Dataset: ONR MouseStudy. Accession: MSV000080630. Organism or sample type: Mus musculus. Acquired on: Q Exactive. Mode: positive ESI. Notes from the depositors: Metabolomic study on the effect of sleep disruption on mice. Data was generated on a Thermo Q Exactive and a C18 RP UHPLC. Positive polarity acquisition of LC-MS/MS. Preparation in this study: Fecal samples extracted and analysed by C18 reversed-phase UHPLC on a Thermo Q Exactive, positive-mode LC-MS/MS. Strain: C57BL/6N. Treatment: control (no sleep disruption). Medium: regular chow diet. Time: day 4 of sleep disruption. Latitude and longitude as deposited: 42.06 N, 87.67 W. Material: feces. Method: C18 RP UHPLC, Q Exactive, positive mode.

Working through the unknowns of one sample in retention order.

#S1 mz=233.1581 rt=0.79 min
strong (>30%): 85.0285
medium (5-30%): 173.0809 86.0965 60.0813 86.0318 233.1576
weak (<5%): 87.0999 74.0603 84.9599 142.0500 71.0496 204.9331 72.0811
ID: Ion formula C11H22NO4+; adduct and structure open. The selected precursor is its M+1 isotope peak. (p = 0.97)

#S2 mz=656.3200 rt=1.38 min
strong (>30%): 126.0549 [C6H8NO2+] 138.0551 [C7H8NO2+] 204.0867 233.1498 168.0656 [C8H10NO3+] 186.0759
medium (5-30%): 84.0445 [C4H6NO+] 74.0605 [C3H8NO+] 144.0652 [C6H10NO3+] 187.1443 [C9H19N2O2+] 234.1546 175.1570 293.0759 83.9711
ID: Tentative composition C26H47N7NaO11+. This ion alone may not settle the call. (p = 0.72)

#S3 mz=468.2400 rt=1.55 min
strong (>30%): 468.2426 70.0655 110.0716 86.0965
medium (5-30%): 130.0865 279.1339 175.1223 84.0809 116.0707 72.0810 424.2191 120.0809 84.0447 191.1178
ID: By mass alone: 120.0809 C8H10N+, 116.0707 C5H10NO2+, 86.0965 C5H12N+, 84.0809 C5H10N+, 84.0447 C4H6NO+, 72.0810 C4H10N+, 70.0655 C4H8N+.
